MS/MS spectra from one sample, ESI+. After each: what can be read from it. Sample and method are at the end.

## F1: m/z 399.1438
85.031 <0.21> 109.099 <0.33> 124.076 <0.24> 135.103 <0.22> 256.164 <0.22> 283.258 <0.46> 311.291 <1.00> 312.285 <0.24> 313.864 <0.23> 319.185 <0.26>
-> Mass differences fit SO3 to 319.185. By mass alone: 124.076 C7H10NO+. Elutes at 28.1 min.

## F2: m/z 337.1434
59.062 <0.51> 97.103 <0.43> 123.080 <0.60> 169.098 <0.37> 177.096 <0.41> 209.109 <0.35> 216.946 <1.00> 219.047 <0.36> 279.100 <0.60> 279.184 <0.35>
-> Not annotated. Elutes at 27.9 min.

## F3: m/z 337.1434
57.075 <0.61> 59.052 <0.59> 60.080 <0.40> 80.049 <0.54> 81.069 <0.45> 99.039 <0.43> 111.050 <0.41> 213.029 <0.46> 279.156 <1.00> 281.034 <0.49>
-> By mass alone: 81.069 C6H9+, 80.049 C5H6N+, 60.080 C3H10N+. Elutes at 28.8 min.

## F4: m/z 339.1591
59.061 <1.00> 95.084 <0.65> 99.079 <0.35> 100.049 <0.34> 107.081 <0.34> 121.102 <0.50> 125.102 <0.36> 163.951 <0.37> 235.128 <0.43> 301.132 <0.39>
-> By mass alone: 121.102 C9H13+, 107.081 C3H11N2O2+, 95.084 C7H11+, 59.061 C2H7N2+. Elutes at 28.1 min.

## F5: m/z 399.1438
60.080 <0.13> 85.029 <1.00>(C4H5O2+) 85.098 <0.04> 97.103 <0.05> 144.098 <0.03> 239.237 <0.07> 283.259 <0.06> 319.195 <0.06> 341.265 <0.17> 342.279 <0.05>
-> Best ion formula, uncertain: C22H23O7+. A better scan would help confirm this. Confidence 0.79. Elutes at 28.8 min.

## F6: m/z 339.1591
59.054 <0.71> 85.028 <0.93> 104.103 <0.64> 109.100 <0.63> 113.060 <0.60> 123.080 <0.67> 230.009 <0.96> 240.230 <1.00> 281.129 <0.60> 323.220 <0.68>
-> Best ion formula, uncertain: C21H23O4+. A better scan would help confirm this. Much of the strong signal is not assigned to this ion. Elutes at 29.1 min.

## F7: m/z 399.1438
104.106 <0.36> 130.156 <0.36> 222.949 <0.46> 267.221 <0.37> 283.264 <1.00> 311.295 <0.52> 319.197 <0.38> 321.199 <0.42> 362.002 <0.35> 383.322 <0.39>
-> Best ion formula, uncertain: C22H23O7+. Much of the strong signal is not assigned to this ion. Elutes at 27.9 min.

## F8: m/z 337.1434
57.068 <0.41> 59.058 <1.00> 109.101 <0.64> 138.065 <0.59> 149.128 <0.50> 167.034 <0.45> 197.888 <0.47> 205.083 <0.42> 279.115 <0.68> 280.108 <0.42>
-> By mass alone: 149.128 C6H17N2O2+, 109.101 C8H13+. Elutes at 29.0 min.

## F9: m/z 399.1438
60.081 <0.16> 71.084 <0.04> 85.028 <1.00>(C4H5O2+) 85.095 <0.05> 85.112 <0.04> 86.032 <0.06> 123.116 <0.04>(C9H15+) 239.237 <0.06> 319.195 <0.04> 341.266 <0.13>
-> Best ion formula, uncertain: C22H23O7+. A better scan would help confirm this. Confidence 0.78. Elutes at 28.9 min.

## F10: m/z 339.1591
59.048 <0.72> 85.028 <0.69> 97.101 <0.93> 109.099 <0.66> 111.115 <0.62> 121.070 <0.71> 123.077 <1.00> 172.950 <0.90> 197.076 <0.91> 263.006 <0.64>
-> Best ion formula, uncertain: C21H23O4+. A better scan would help confirm this. Much of the strong signal is not assigned to this ion. Elutes at 28.9 min.

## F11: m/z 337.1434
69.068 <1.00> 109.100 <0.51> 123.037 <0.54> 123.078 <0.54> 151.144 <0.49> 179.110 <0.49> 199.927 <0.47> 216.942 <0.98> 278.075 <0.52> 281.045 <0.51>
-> By mass alone: 109.100 C8H13+. Elutes at 27.8 min.

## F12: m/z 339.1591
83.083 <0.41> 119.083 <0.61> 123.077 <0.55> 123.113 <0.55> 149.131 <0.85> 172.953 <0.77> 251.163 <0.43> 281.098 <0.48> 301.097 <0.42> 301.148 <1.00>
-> By mass alone: 149.131 C11H17+. Elutes at 28.6 min.

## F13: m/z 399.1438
57.072 <0.08> 60.081 <0.20> 85.029 <1.00>(C4H5O2+) 85.092 <0.10> 109.099 <0.08> 239.237 <0.08> 283.258 <0.19> 319.195 <0.13> 325.207 <0.07> 341.265 <0.18>
-> Best ion formula, uncertain: C22H23O7+. Confidence 0.74. Elutes at 28.7 min.

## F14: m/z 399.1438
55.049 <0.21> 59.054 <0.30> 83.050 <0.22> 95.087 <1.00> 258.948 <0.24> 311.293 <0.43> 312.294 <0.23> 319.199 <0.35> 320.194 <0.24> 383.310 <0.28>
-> No annotation. Elutes at 27.9 min.

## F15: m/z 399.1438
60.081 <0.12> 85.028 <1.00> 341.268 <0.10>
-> By mass alone: 85.028 C4H5O2+, 60.081 C3H10N+. Commonly read as 85.028 (the acylcarnitine marker), though other structures fit. Elutes at 29.1 min.

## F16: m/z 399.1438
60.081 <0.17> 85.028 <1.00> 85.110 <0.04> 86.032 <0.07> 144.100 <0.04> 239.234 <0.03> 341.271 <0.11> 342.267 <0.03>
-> By mass alone: 85.028 C4H5O2+, 60.081 C3H10N+. Commonly read as 85.028 (the acylcarnitine marker), though other structures fit. Elutes at 29.1 min.

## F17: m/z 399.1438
60.080 <0.05> 85.028 <1.00>(C4H5O2+) 97.064 <0.04> 183.057 <0.04> 196.024 <0.06> 221.222 <0.07> 283.258 <0.08> 311.296 <0.05> 319.185 <0.07> 341.265 <0.12>
-> Best ion formula, uncertain: C22H23O7+. Confidence 0.80. Elutes at 28.7 min.

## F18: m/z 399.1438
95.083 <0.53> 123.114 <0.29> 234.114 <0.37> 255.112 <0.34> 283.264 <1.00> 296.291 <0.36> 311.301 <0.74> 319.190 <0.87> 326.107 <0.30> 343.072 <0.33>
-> Not annotated. Elutes at 27.8 min.

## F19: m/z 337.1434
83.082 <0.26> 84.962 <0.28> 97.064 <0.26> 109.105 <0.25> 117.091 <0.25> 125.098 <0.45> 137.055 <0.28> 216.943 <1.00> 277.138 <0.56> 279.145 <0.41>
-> By mass alone: 117.091 C6H13O2+. Elutes at 28.0 min.

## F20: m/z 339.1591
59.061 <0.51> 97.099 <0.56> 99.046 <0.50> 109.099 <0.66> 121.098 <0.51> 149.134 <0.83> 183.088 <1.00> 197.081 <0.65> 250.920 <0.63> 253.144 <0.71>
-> Best ion formula, uncertain: C21H23O4+. A better scan would help confirm this. Much of the strong signal is not assigned to this ion. Elutes at 29.0 min.

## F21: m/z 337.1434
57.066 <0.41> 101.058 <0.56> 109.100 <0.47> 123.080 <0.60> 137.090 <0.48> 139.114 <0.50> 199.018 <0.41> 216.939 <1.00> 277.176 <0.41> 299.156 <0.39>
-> Unassigned. Elutes at 28.3 min.

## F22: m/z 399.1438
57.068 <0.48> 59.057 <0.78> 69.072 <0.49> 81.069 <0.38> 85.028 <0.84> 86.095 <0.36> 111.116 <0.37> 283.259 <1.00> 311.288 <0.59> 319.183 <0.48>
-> By mass alone: 111.116 C8H15+, 86.095 C5H12N+, 85.028 C4H5O2+, 81.069 C6H9+. Commonly read as 86.095 (leucine or isoleucine immonium), though other structures fit. Elutes at 28.4 min.

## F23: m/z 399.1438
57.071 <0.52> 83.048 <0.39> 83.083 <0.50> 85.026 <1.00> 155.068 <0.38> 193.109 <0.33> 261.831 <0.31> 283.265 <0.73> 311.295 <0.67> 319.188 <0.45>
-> Best ion formula, uncertain: C22H23O7+. A better scan would help confirm this. Much of the strong signal is not assigned to this ion. Elutes at 28.3 min.

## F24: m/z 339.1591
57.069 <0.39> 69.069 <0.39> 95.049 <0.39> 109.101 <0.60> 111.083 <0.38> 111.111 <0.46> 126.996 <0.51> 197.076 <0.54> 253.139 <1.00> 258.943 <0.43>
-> Best ion formula, uncertain: C21H23O4+. A better scan would help confirm this. Much of the strong signal is not assigned to this ion. Elutes at 28.9 min.

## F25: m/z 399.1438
60.082 <0.20> 85.028 <1.00>(C4H5O2+) 85.107 <0.04> 86.030 <0.09> 97.100 <0.04>(C7H13+) 125.093 <0.04> 239.238 <0.04> 311.294 <0.05> 319.195 <0.06> 341.261 <0.12>
-> Best ion formula, uncertain: C22H23O7+. A better scan would help confirm this. Confidence 0.78. Elutes at 28.8 min.

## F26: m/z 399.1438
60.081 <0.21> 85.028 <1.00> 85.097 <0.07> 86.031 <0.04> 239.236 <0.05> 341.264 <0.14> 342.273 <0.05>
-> By mass alone: 85.028 C4H5O2+, 60.081 C3H10N+. Commonly read as 85.028 (the acylcarnitine marker), though other structures fit. Elutes at 29.0 min.

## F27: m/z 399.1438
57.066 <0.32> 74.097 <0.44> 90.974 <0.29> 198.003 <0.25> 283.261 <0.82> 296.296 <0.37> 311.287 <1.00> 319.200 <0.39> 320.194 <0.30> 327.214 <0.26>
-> Unknown. Elutes at 28.2 min.

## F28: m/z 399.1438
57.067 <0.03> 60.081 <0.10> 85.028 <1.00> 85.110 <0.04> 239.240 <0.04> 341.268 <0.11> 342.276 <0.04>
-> By mass alone: 85.028 C4H5O2+, 60.081 C3H10N+. Commonly read as 85.028 (the acylcarnitine marker), though other structures fit. Elutes at 28.9 min.

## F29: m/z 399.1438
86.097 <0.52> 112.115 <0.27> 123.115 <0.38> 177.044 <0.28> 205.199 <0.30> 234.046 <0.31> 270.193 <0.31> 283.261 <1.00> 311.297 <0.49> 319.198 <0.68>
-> Not annotated. Elutes at 27.8 min.

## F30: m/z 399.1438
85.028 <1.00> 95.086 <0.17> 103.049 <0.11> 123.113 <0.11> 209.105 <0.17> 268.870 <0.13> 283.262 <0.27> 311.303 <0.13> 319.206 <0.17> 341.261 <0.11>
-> Best ion formula, uncertain: C22H23O7+. Much of the strong signal is not assigned to this ion. Elutes at 28.5 min.

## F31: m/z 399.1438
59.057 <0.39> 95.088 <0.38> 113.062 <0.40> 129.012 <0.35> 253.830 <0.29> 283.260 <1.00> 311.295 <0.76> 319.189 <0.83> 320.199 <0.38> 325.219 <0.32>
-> Not annotated. Elutes at 28.2 min.

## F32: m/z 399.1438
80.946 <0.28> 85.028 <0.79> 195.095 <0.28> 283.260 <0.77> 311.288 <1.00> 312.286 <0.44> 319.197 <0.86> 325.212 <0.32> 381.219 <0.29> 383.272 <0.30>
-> Best ion formula, uncertain: C22H23O7+. A better scan would help confirm this. Much of the strong signal is not assigned to this ion. Elutes at 28.4 min.

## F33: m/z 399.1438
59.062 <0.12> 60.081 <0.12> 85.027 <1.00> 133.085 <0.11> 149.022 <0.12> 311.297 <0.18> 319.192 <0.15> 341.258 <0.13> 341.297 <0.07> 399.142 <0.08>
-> Best ion formula, uncertain: C22H23O7+. A better scan would help confirm this. Elutes at 28.6 min.

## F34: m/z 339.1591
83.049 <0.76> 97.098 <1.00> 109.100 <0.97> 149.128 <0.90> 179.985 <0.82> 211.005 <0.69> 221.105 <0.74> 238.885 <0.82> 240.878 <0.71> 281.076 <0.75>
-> Best ion formula, uncertain: C21H23O4+. Much of the strong signal is not assigned to this ion. Elutes at 28.8 min.

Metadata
Organism or sample type: Homo sapiens
Instrument: 6520 Quadrupole Time-of-Flight LC/MS
Study design: In vitro metabolism of curcumin by human liver microsomes, analysed by LC-MS to detect curcumin metabolites.
Preparation in this study: Curcumin incubated with human liver microsomes in vitro; analysed by LC-QTOF MS on an Agilent 6520.
Setting: in vitro incubation
Treatment: curcumin
Material: human liver microsomes
Project: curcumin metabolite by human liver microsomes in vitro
